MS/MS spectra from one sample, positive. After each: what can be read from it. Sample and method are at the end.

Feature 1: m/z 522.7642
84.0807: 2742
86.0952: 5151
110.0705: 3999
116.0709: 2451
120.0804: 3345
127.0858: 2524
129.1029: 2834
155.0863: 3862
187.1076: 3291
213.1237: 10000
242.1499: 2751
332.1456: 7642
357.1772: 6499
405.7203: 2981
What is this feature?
Fragments with one fitting formula: 129.1029 C6H13N2O+, 116.0709 C5H10NO2+, 86.0952 C5H12N+, 84.0807 C5H10N+. Often a marker: 86.0952 (leucine or isoleucine immonium), 84.0807 (lysine or pipecolate immonium); isomers are possible. Eluted at 2.1 min.

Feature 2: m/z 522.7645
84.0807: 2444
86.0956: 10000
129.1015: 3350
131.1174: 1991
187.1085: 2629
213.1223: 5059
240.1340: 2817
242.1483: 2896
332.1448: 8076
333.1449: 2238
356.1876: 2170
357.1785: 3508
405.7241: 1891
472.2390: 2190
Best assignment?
Fragments with one fitting formula: 86.0956 C5H12N+, 84.0807 C5H10N+. Often a marker: 86.0956 (leucine or isoleucine immonium), 84.0807 (lysine or pipecolate immonium); isomers are possible. Eluted at 2.1 min.

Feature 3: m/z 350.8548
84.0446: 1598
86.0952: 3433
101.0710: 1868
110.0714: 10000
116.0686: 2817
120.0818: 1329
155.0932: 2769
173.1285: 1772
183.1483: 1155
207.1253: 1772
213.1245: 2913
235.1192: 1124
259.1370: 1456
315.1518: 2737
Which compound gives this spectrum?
Fragments with one fitting formula: 101.0710 C4H9N2O+, 86.0952 C5H12N+, 84.0446 C4H6NO+. Often a marker: 86.0952 (leucine or isoleucine immonium), 84.0446 (glutamate or glutamine fragment); isomers are possible. Eluted at 2.1 min.

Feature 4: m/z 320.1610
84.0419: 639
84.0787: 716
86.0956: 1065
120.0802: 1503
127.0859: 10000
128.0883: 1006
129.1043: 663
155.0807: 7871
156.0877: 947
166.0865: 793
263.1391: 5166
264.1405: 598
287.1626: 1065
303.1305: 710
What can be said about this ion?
Likely Gly-Pro-Phe, NCC(=O)N1CCCC1C(=O)NC(Cc1ccccc1)C(=O)O or a close isomer (C16H21N3O4, [M+H]+). Estimated probability 0.71. Eluted at 2.2 min.
Fragment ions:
  303.1305 C16H19N2O4+ (NH3 lost)
  263.1391 C14H19N2O3+ (C2H3NO lost)
  166.0865 C9H12NO2+
  155.0807 C7H11N2O2+
  127.0859 C6H11N2O+
  86.0956 C5H12N+
Chance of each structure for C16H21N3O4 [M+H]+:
  0.71 Gly-Pro-Phe, NCC(=O)N1CCCC1C(=O)NC(Cc1ccccc1)C(=O)O
  0.29 something else

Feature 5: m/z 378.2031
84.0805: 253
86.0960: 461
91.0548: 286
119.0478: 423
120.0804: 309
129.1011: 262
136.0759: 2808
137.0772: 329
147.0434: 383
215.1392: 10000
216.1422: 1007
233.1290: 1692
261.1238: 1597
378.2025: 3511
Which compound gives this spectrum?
Likely Tyr-Pro-Val, CC(C)C(NC(=O)C1CCCN1C(=O)C(N)Cc1ccc(O)cc1)C(=O)O or a close isomer (C19H27N3O5, [M+H]+). Estimated probability 0.72. Eluted at 2.2 min.
Fragment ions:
  378.2025 precursor
  261.1238 C14H17N2O3+
  233.1290 C13H17N2O2+
  215.1392 C10H19N2O3+
  136.0759 C8H10NO+
  119.0478 C8H7O+
  86.0960 C5H12N+
Chance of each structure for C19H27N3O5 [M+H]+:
  0.72 Tyr-Pro-Val, CC(C)C(NC(=O)C1CCCN1C(=O)C(N)Cc1ccc(O)cc1)C(=O)O
  0.28 something else

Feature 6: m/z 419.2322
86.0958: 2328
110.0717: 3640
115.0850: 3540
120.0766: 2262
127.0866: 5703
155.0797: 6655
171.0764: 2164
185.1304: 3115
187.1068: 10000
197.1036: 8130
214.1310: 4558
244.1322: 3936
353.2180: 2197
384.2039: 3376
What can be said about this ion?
Fragments with one fitting formula: 115.0850 C5H11N2O+, 86.0958 C5H12N+. Often a marker: 86.0958 (leucine or isoleucine immonium); isomers are possible. Eluted at 2.0 min.

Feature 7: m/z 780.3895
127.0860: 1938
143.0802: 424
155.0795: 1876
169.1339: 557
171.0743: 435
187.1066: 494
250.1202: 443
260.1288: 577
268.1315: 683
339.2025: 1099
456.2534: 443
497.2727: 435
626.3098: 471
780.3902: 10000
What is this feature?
Ion C34H54N9O12+, likely [M+H]+ of C34H53N9O12; structure open. Estimated probability 0.89. Eluted at 2.0 min.
Fragment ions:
  780.3902 precursor
  187.1066 C8H15N2O3+
  169.1339 C9H17N2O+
  155.0795 C5H9N5O+•
  143.0802 C6H11N2O2+
  127.0860 C6H11N2O+

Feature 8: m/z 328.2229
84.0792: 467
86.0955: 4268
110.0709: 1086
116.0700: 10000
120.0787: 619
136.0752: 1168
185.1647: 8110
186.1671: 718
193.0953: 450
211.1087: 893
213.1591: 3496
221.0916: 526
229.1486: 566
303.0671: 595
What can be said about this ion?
Tentatively Ile-Val-Pro, CCC(C)C(N)C(=O)NC(C(=O)N1CCCC1C(=O)O)C(C)C or a related isomer (C16H29N3O4, [M+H]+). Estimated probability 0.52. Eluted at 2.0 min.
Fragment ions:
  213.1591 C11H21N2O2+
  185.1647 C10H21N2O+
  136.0752 C8H10NO+
  116.0700 C5H10NO2+
  110.0709 C5H8N3+
  86.0955 C5H12N+
Chance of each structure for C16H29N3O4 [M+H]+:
  0.29 Val-Leu-Pro, CC(C)CC(NC(=O)C(N)C(C)C)C(=O)N1CCCC1C(=O)O
  0.14 Val-Ile-Pro, CCC(C)C(NC(=O)C(N)C(C)C)C(=O)N1CCCC1C(=O)O
  0.06 Ile-Val-Pro, CCC(C)C(N)C(=O)NC(C(=O)N1CCCC1C(=O)O)C(C)C
  0.05 Leu-Val-Pro, CC(C)CC(N)C(=O)NC(C(=O)N1CCCC1C(=O)O)C(C)C
  0.46 something else

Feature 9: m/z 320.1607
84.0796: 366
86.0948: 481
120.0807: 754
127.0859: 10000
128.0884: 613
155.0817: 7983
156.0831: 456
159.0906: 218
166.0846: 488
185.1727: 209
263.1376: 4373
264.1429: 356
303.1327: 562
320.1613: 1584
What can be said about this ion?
Likely Gly-Pro-Phe, NCC(=O)N1CCCC1C(=O)NC(Cc1ccccc1)C(=O)O or a close isomer (C16H21N3O4, [M+H]+). Estimated probability 0.72. Eluted at 2.2 min.
Fragment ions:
  320.1613 precursor
  303.1327 C16H19N2O4+ (NH3 lost)
  263.1376 C14H19N2O3+ (C2H3NO lost)
  166.0846 C9H12NO2+
  155.0817 C7H11N2O2+
  127.0859 C6H11N2O+
Chance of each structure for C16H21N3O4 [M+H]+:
  0.72 Gly-Pro-Phe, NCC(=O)N1CCCC1C(=O)NC(Cc1ccccc1)C(=O)O
  0.28 something else

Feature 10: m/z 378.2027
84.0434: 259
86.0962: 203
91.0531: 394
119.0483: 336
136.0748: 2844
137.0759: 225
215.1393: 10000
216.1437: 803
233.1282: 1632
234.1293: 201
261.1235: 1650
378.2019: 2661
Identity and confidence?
Likely Tyr-Pro-Val, CC(C)C(NC(=O)C1CCCN1C(=O)C(N)Cc1ccc(O)cc1)C(=O)O or a close isomer (C19H27N3O5, [M+H]+). Estimated probability 0.73. Eluted at 2.2 min.
Fragment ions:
  378.2019 precursor
  261.1235 C14H17N2O3+
  233.1282 C13H17N2O2+
  215.1393 C10H19N2O3+
  136.0748 C8H10NO+
Chance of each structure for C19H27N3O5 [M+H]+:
  0.73 Tyr-Pro-Val, CC(C)C(NC(=O)C1CCCN1C(=O)C(N)Cc1ccc(O)cc1)C(=O)O
  0.27 something else

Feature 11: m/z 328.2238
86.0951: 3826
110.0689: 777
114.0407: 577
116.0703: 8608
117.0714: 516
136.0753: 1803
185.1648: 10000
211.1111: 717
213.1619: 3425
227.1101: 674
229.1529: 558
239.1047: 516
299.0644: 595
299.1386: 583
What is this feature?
Tentatively Ile-Val-Pro, CCC(C)C(N)C(=O)NC(C(=O)N1CCCC1C(=O)O)C(C)C or a related isomer (C16H29N3O4, [M+H]+). Estimated probability 0.51. Eluted at 2.0 min.
Fragment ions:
  229.1529 C11H21N2O3+ (C5H9NO lost)
  185.1648 C10H21N2O+
  136.0753 C8H10NO+
  116.0703 C5H10NO2+
  86.0951 C5H12N+
Chance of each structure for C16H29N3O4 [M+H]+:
  0.17 Val-Leu-Pro, CC(C)CC(NC(=O)C(N)C(C)C)C(=O)N1CCCC1C(=O)O
  0.11 Val-Ile-Pro, CCC(C)C(NC(=O)C(N)C(C)C)C(=O)N1CCCC1C(=O)O
  0.09 Ile-Val-Pro, CCC(C)C(N)C(=O)NC(C(=O)N1CCCC1C(=O)O)C(C)C
  0.07 Leu-Val-Pro, CC(C)CC(N)C(=O)NC(C(=O)N1CCCC1C(=O)O)C(C)C
  0.56 something else

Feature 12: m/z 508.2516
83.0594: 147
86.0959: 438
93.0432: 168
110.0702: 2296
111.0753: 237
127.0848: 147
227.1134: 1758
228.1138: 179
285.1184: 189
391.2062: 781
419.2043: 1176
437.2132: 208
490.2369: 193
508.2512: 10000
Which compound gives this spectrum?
Ion C22H34N7O7+, likely [M+H]+ of C22H33N7O7; structure open. Likely class: Polypeptides. Estimated probability 0.87. Eluted at 2.0 min.
Fragment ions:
  508.2512 precursor
  490.2369 C22H32N7O6+ (H2O lost)
  437.2132 C19H29N6O6+ (C3H5NO lost)
  419.2043 C19H27N6O5+ (C3H7NO2 lost)
  391.2062 C18H27N6O4+
  285.1184 C11H17N4O5+
  110.0702 C5H8N3+
  93.0432 C5H5N2+
  86.0959 C5H12N+
  83.0594 C4H7N2+
Chance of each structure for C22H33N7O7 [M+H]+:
  0.12 CC(C)CC(NC(=O)CNC(=O)C1CCC(=O)N1)C(=O)NC(Cc1cnc[nH]1)C(=O)NC(C)C(=O)O (in silico)
  0.07 CCC(C)C(NC(=O)CNC(=O)C1CCC(=O)N1)C(=O)NC(Cc1cnc[nH]1)C(=O)NC(C)C(=O)O (in silico)
  0.81 something else

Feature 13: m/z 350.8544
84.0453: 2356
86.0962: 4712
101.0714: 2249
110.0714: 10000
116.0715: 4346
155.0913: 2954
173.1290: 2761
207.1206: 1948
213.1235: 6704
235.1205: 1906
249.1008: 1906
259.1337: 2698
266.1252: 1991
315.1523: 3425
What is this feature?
Fragments with one fitting formula: 101.0714 C4H9N2O+, 86.0962 C5H12N+, 84.0453 C4H6NO+. Often a marker: 86.0962 (leucine or isoleucine immonium), 84.0453 (glutamate or glutamine fragment); isomers are possible. Eluted at 2.1 min.

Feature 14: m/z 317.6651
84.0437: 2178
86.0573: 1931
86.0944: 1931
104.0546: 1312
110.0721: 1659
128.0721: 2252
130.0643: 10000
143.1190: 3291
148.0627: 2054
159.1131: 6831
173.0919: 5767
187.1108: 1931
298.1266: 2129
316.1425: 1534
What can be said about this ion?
Fragments with one fitting formula: 84.0437 C4H6NO+. Often a marker: 84.0437 (glutamate or glutamine fragment); isomers are possible. Eluted at 2.0 min.

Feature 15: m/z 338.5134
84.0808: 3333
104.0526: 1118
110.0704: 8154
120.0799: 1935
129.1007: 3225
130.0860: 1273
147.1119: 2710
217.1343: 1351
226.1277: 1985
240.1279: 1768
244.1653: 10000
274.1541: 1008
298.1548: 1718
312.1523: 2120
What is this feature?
Fragments with one fitting formula: 84.0808 C5H10N+. Often a marker: 84.0808 (lysine or pipecolate immonium); isomers are possible. Eluted at 2.2 min.

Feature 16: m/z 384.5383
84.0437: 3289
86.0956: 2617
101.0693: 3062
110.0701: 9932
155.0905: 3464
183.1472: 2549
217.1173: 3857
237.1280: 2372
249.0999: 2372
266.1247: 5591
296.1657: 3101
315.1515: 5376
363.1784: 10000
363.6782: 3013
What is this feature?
Fragments with one fitting formula: 86.0956 C5H12N+, 84.0437 C4H6NO+. Often a marker: 86.0956 (leucine or isoleucine immonium), 84.0437 (glutamate or glutamine fragment); isomers are possible. Eluted at 2.1 min.

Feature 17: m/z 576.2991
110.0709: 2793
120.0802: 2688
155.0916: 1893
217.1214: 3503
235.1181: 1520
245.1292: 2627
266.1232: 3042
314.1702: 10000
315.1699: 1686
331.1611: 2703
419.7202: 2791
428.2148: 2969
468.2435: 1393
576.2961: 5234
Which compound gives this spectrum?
Best ion formula, uncertain: C28H42N5O8+. This scan alone may not settle the call. Estimated probability 0.72. Eluted at 2.1 min.
Fragment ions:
  576.2961 precursor
  468.2435 C21H34N5O7+
  331.1611 C13H23N4O6+
  315.1699 C18H23N2O3+
  314.1702 C14H24N3O5+
  245.1292 C14H17N2O2+
  217.1214 C14H17O2+
  155.0916 C6H11N4O+
  110.0709 C5H8N3+

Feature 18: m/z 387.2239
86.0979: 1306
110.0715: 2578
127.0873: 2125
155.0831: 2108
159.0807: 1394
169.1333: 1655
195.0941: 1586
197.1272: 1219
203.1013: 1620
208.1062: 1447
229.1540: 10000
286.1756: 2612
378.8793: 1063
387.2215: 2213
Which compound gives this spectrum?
Best ion formula, uncertain: C17H31N4O6+. Estimated probability 0.60. Eluted at 2.0 min.
Fragment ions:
  387.2215 precursor
  286.1756 C13H24N3O4+
  229.1540 C11H21N2O3+
  208.1062 C10H14N3O2+
  203.1013 C8H15N2O4+
  197.1272 C10H17N2O2+
  169.1333 C9H17N2O+
  159.0807 C11H11O+
  127.0873 C6H11N2O+
  110.0715 C5H8N3+

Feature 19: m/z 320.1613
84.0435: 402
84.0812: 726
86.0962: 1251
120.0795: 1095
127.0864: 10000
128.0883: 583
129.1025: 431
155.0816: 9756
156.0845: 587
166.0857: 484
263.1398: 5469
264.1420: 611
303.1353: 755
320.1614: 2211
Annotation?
Likely Gly-Pro-Phe, NCC(=O)N1CCCC1C(=O)NC(Cc1ccccc1)C(=O)O or a close isomer (C16H21N3O4, [M+H]+). Estimated probability 0.72. Eluted at 2.2 min.
Fragment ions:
  320.1614 precursor
  263.1398 C14H19N2O3+ (C2H3NO lost)
  166.0857 C9H12NO2+
  155.0816 C7H11N2O2+
  129.1025 C6H13N2O+
  127.0864 C6H11N2O+
  86.0962 C5H12N+
  84.0812 C5H10N+
  84.0435 C4H6NO+
Chance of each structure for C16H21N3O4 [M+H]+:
  0.72 Gly-Pro-Phe, NCC(=O)N1CCCC1C(=O)NC(Cc1ccccc1)C(=O)O
  0.28 something else

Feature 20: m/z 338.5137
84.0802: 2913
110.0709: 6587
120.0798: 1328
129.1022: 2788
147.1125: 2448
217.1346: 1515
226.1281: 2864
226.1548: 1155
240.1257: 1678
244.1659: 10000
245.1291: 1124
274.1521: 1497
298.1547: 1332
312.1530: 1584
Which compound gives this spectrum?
Fragments with one fitting formula: 84.0802 C5H10N+. Often a marker: 84.0802 (lysine or pipecolate immonium); isomers are possible. Eluted at 2.2 min.

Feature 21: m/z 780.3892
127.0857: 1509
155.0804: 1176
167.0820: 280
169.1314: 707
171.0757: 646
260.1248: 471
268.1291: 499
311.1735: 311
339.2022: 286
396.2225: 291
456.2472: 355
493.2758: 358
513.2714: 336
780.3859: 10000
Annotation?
Ion C34H54N9O12+, likely [M+H]+ of C34H53N9O12; structure open. Likely class: Polypeptides. Estimated probability 0.89. Eluted at 2.0 min.
Fragment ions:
  780.3859 precursor
  171.0757 C7H11N2O3+
  167.0820 C8H11N2O2+
  155.0804 C7H11N2O2+
  127.0857 C6H11N2O+

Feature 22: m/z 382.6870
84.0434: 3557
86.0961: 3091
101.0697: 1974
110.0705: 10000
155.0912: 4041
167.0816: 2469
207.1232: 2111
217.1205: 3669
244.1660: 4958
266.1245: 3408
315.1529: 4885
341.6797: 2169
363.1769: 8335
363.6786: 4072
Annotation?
Fragments with one fitting formula: 101.0697 C4H9N2O+, 86.0961 C5H12N+. Often a marker: 86.0961 (leucine or isoleucine immonium); isomers are possible. Eluted at 2.2 min.

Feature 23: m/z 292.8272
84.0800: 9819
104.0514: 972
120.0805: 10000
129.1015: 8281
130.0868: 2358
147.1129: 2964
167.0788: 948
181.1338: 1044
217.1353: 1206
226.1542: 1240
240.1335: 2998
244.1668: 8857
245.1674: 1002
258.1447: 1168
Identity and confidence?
Fragments with one fitting formula: 84.0800 C5H10N+. Often a marker: 84.0800 (lysine or pipecolate immonium); isomers are possible. Eluted at 2.3 min.

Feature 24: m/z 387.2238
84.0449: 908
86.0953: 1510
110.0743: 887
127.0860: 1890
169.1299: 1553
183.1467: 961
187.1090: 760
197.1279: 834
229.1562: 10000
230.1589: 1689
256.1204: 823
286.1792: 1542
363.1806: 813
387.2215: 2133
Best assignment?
Best ion formula, uncertain: C17H31N4O6+. Estimated probability 0.58. Eluted at 2.0 min.
Fragment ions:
  387.2215 precursor
  286.1792 C16H22N4O+•
  197.1279 C10H17N2O2+
  127.0860 C6H11N2O+
  86.0953 C5H12N+
  84.0449 C4H6NO+

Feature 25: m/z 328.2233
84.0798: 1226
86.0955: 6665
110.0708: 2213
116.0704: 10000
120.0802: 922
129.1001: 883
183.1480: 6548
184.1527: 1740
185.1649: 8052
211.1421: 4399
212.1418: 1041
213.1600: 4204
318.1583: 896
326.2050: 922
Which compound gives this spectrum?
Tentatively Ile-Val-Pro, CCC(C)C(N)C(=O)NC(C(=O)N1CCCC1C(=O)O)C(C)C or a related isomer (C16H29N3O4, [M+H]+). Estimated probability 0.52. Eluted at 2.1 min.
Fragment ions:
  213.1600 C11H21N2O2+
  212.1418 C15H18N+
  211.1421 C11H19N2O2+
  185.1649 C10H21N2O+
  183.1480 C10H19N2O+
  116.0704 C5H10NO2+
  110.0708 C5H8N3+
  86.0955 C5H12N+
  84.0798 C5H10N+
Chance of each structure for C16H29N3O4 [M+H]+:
  0.29 Val-Leu-Pro, CC(C)CC(NC(=O)C(N)C(C)C)C(=O)N1CCCC1C(=O)O
  0.15 Val-Ile-Pro, CCC(C)C(NC(=O)C(N)C(C)C)C(=O)N1CCCC1C(=O)O
  0.03 Ile-Val-Pro, CCC(C)C(N)C(=O)NC(C(=O)N1CCCC1C(=O)O)C(C)C
  0.03 Leu-Val-Pro, CC(C)CC(N)C(=O)NC(C(=O)N1CCCC1C(=O)O)C(C)C
  0.50 something else

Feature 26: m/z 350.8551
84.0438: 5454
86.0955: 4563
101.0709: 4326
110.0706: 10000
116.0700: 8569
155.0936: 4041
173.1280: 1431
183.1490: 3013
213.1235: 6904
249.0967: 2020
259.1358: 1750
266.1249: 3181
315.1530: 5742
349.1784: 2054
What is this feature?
Fragments with one fitting formula: 116.0700 C5H10NO2+, 101.0709 C4H9N2O+, 86.0955 C5H12N+, 84.0438 C4H6NO+. Often a marker: 86.0955 (leucine or isoleucine immonium), 84.0438 (glutamate or glutamine fragment); isomers are possible. Eluted at 2.1 min.

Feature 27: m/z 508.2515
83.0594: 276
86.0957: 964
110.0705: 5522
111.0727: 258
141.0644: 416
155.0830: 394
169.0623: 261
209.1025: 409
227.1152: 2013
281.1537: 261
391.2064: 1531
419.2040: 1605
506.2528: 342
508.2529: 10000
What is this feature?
Ion C22H34N7O7+, likely [M+H]+ of C22H33N7O7; structure open. Estimated probability 0.89. Eluted at 2.0 min.
Fragment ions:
  508.2529 precursor
  419.2040 C19H27N6O5+ (C3H7NO2 lost)
  391.2064 C18H27N6O4+
  141.0644 C6H9N2O2+
  110.0705 C5H8N3+
  86.0957 C5H12N+
  83.0594 C4H7N2+
Chance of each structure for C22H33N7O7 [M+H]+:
  0.07 CC(C)CC(NC(=O)CNC(=O)C1CCC(=O)N1)C(=O)NC(Cc1cnc[nH]1)C(=O)NC(C)C(=O)O (in silico)
  0.05 CCC(C)C(NC(=O)CNC(=O)C1CCC(=O)N1)C(=O)NC(Cc1cnc[nH]1)C(=O)NC(C)C(=O)O (in silico)
  0.88 something else

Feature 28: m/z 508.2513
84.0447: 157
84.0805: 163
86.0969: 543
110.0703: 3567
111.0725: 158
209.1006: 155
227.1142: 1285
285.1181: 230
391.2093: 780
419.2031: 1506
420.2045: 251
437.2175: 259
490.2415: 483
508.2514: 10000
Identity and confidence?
Ion C22H34N7O7+, likely [M+H]+ of C22H33N7O7; structure open. Estimated probability 0.90. Eluted at 2.0 min.
Fragment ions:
  508.2514 precursor
  490.2415 C22H32N7O6+ (H2O lost)
  419.2031 C19H27N6O5+ (C3H7NO2 lost)
  391.2093 C18H27N6O4+
  285.1181 C11H17N4O5+
  209.1006 C8H17O6+
  110.0703 C5H8N3+
  86.0969 C5H12N+
  84.0805 C5H10N+
  84.0447 C4H6NO+
Chance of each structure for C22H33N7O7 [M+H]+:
  0.21 CCC(C)C(NC(=O)CNC(=O)C1CCC(=O)N1)C(=O)NC(Cc1cnc[nH]1)C(=O)NC(C)C(=O)O (in silico)
  0.79 something else

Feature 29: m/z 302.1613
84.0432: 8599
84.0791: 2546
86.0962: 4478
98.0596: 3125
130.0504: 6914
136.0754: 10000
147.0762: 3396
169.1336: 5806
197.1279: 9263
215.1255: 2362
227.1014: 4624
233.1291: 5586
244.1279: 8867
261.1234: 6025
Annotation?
Fragments with one fitting formula: 169.1336 C9H17N2O+, 86.0962 C5H12N+. Often a marker: 86.0962 (leucine or isoleucine immonium); isomers are possible. Eluted at 2.3 min.

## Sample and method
Organism listed for the study: Homo sapiens
Acquired on: maXis
Setting: anaerobic
Extract: SPE, 100% methanol elution
Strain: Lactobacillus gasseri EX336960VC02
Medium: brain heart infusion broth
Method: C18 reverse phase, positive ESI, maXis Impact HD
Material: culture supernatant
Title: HMP cultures full set
Tags: bacteria, cultures, gut
